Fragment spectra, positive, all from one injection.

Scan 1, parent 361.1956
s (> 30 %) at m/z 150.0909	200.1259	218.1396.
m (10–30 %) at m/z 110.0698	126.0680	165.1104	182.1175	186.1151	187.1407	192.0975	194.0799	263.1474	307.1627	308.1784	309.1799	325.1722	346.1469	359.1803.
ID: Mass differences fit 2 H2O to 325.1722, 3 H2O to 307.1627. It comes off at 105 s.

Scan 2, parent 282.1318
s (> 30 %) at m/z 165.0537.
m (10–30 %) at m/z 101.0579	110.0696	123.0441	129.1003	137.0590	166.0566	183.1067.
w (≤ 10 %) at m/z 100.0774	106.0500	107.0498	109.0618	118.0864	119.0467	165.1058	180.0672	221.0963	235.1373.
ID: Small ions: 118.0864 C5H12NO2+, 106.0500 C3H8NO3+, 100.0774 C5H10NO+. It comes off at 90 s.

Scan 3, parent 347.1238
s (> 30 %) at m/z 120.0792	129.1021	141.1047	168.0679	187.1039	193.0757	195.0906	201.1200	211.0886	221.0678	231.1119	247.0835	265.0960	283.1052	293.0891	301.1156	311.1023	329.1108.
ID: Ranked ion formulas (unconfirmed): C15H20N2NaO6+ (score 0.27, explains 87%). Mass differences fit H2O to 329.1108, 2 H2O to 311.1023, CH2O2 to 301.1156, CH2O2 + H2O to 283.1052. It comes off at 168 s.

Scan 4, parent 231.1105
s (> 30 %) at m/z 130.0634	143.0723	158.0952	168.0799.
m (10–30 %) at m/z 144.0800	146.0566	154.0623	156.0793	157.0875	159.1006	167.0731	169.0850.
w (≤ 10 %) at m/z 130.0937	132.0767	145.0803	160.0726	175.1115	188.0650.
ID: Not annotated. It comes off at 129 s.

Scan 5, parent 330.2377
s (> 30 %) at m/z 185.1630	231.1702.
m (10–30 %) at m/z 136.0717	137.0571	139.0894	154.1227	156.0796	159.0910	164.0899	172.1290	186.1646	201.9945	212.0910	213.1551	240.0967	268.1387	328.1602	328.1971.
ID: Best ion formula, uncertain: C16H32N3O4+. A better scan would help confirm this. It comes off at 181 s.

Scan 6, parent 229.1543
s (> 30 %) at m/z 116.0714 [C5H10NO2+].
m (10–30 %) at m/z 131.0715 [C6H11O3+]	138.0919 [C8H12NO+]	184.1317.
w (≤ 10 %) at m/z 105.0701 [C8H9+]	110.0691	112.0806	122.0637	123.0407	137.0584	138.0629	140.0751	155.0694 [C8H11O3+]	166.1196	183.0769	201.0144	215.0824	229.1525.
ID: Likely formula C11H20N2O3 ([M+H]+, ion C11H21N2O3+). A better scan would help confirm this. Estimated probability 0.76. It comes off at 61 s.

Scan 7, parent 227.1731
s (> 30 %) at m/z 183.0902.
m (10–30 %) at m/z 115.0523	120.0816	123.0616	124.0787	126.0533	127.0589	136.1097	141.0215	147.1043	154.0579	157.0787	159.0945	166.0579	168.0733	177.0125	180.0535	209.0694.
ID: Mass differences fit C3H9NO2 to 136.1097. It comes off at 178 s.

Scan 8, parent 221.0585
s (> 30 %) at m/z 108.0674	120.0808 [C8H10N+]	185.0818 [C10H9N4+]	186.0892.
m (10–30 %) at m/z 103.0541 [C8H7+]	107.0603 [C6H7N2+]	166.0830	169.0626	170.0684	187.0890	221.0599 [precursor].
w (≤ 10 %) at m/z 91.0559 [C7H7+]	133.0635	146.0673	159.0809	161.0570	168.0472	204.0641.
ID: Likely formula C10H9ClN4 ([M+H]+, ion C10H10ClN4+). Estimated probability 0.71. It comes off at 63 s.
Possible structures for C10H9ClN4 [M+H]+ (probability): 4-N-(6-chloropyridazin-3-yl)benzene-1,4-diamine, Nc1ccc(Nc2ccc(Cl)nn2)cc1, p=0.11 | Nc1ccc(Nc2nccc(Cl)n2)cc1 (in silico), p=0.05 | not listed, p=0.84

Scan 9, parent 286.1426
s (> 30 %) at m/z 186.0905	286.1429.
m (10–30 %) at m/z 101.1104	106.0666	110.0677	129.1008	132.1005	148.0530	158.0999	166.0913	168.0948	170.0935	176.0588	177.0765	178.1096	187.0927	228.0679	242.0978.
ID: Best ion formula, uncertain: C17H20NO3+. A better scan would help confirm this. It comes off at 166 s.

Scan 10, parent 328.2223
s (> 30 %) at m/z 110.0729	116.0710 [C5H10NO2+]	120.0807 [C8H10N+]	124.0789	129.1024 [C6H13N2O+]	136.0748 [C8H10NO+]	138.0523	141.0984	143.1134	146.0920 [C5H12N3O2+]	148.1070 [C5H14N3O2+]	171.1180 [C13H15+]	173.0659	184.0428	185.1640 [C10H21N2O+]	192.0990 [C6H14N3O4+]	208.1152	210.1114 [C11H16NO3+].
ID: Best ion formula, uncertain: C16H30N3O4+. A better scan would help confirm this. Estimated probability 0.72. It comes off at 158 s.

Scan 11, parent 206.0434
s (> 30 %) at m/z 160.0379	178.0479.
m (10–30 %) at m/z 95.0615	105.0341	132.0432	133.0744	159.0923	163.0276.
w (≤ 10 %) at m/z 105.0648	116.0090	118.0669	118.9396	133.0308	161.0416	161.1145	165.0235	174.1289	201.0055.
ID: Mass differences fit CO to 178.0479, CH2O2 to 160.0379, C2H2O3 to 132.0432. It comes off at 97 s.

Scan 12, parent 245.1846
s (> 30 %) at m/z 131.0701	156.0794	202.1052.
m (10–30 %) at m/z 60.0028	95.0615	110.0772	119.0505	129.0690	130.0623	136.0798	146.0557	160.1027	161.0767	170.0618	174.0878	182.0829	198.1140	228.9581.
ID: Unassigned. It comes off at 97 s.

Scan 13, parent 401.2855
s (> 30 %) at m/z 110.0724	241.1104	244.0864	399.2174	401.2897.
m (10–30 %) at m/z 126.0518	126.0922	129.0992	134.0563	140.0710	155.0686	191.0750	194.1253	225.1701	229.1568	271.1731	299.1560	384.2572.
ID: Mass differences fit NH3 to 384.2572. It comes off at 134 s.

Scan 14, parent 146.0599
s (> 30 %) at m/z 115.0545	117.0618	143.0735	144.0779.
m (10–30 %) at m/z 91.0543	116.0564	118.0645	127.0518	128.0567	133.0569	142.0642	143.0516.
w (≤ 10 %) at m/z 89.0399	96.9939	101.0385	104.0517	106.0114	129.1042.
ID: Best ion formula, uncertain: C9H8NO+. May be an in-source fragment. Some main peaks are unassigned, so the spectrum may be mixed. It comes off at 72 s.

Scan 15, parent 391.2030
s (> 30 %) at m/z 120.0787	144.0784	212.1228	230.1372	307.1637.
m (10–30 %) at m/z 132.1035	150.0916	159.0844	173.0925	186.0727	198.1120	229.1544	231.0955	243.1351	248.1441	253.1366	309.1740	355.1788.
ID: Mass differences fit 2 H2O to 355.1788. Small ions: 132.1035 C6H14NO2+. It comes off at 81 s.

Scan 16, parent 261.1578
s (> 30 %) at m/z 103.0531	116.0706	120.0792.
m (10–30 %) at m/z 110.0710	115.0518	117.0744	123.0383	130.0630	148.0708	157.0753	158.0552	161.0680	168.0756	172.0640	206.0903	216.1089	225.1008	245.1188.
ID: Ranked ion formulas (unconfirmed): C10H21N4O4+ (score 0.18, explains 55%). Small ions: 116.0706 C5H10NO2+. It comes off at 162 s.

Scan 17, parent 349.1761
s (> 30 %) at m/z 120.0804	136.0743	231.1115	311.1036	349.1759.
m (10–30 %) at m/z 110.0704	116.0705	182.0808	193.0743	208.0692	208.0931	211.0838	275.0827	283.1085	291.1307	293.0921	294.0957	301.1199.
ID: Small ions: 116.0705 C5H10NO2+. It comes off at 173 s.

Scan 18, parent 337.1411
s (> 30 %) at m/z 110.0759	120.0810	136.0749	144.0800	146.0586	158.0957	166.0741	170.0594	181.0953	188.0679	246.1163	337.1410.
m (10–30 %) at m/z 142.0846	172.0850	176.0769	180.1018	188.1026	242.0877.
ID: Small ions: 120.0810 C8H10N+. Commonly read as 120.0810 (phenylalanine immonium), though other structures fit. It comes off at 65 s.

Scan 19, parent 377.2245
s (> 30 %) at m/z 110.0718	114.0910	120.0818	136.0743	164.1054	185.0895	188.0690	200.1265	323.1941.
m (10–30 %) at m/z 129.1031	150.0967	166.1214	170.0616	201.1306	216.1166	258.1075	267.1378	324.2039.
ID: Small ions: 120.0818 C8H10N+. Commonly read as 120.0818 (phenylalanine immonium), though other structures fit. It comes off at 166 s.

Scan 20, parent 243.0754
s (> 30 %) at m/z 170.0601 [C11H8NO+]	197.0701 [C12H9N2O+]	215.0804 [C12H11N2O2+].
m (10–30 %) at m/z 169.0709	179.0590	198.0732	216.0851	225.0612.
w (≤ 10 %) at m/z 106.0678	142.0638	143.0699	147.9813	150.0560 [C8H8NO2+]	153.0692 [C12H9+]	199.0787	201.1101	217.0911	243.0784 [precursor].
ID: Best ion formula, uncertain: C13H11N2O3+. A better scan would help confirm this. Estimated probability 0.76. It comes off at 158 s.

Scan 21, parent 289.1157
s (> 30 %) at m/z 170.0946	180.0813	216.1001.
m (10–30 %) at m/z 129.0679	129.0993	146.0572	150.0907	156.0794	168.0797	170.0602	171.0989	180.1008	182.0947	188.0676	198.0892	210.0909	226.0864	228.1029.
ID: Unassigned. It comes off at 176 s.

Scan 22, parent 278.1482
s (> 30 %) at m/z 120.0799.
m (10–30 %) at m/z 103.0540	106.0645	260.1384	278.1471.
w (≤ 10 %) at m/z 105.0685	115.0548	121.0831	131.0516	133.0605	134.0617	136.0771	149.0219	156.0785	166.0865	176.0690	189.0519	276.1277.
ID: Mass differences fit H2O to 260.1384. Small ions: 136.0771 C8H10NO+, 115.0548 C9H7+. It comes off at 179 s.

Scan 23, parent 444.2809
s (> 30 %) at m/z 110.0723 [C5H8N3+]	116.0719 [C5H10NO2+]	120.0825 [C8H10N+]	129.1011	136.0757 [C8H10NO+]	157.0977 [C7H13N2O2+]	171.1486 [C9H19N2O+]	256.1634 [C7H22N5O5+].
m (10–30 %) at m/z 141.0617	185.1640	189.1223	199.1409	208.1044 [C5H14N5O4+]	215.1377	249.1161	269.1631	297.1430 [C14H21N2O5+]	416.2504 [C18H34N5O6+].
ID: Likely formula C20H37N5O6 ([M+H]+, ion C20H38N5O6+). A better scan would help confirm this. Estimated probability 0.76. It comes off at 160 s.
Possible structures for C20H37N5O6 [M+H]+ (probability): CC(NC(=O)C(NC(=O)C(N)C(C)C)C(C)C)C(=O)NCC(=O)NC(C(=O)O)C(C)C (in silico), p=0.13 | not listed, p=0.87

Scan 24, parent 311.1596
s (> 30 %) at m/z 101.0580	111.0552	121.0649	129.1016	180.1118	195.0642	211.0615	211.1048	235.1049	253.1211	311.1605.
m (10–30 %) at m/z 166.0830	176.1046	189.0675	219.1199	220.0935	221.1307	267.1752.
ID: Mass differences fit C3H9NO2 to 220.0935. It comes off at 70 s.

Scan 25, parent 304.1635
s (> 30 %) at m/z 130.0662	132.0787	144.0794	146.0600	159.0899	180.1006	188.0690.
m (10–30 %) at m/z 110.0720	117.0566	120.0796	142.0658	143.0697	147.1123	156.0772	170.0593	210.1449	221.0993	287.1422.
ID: Small ions: 147.1123 C6H15N2O2+, 142.0658 C10H8N+. It comes off at 174 s.

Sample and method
Organisms in the study include: Homo sapiens, Rattus norvegicus
Mass spectrometer: maXis
Preparation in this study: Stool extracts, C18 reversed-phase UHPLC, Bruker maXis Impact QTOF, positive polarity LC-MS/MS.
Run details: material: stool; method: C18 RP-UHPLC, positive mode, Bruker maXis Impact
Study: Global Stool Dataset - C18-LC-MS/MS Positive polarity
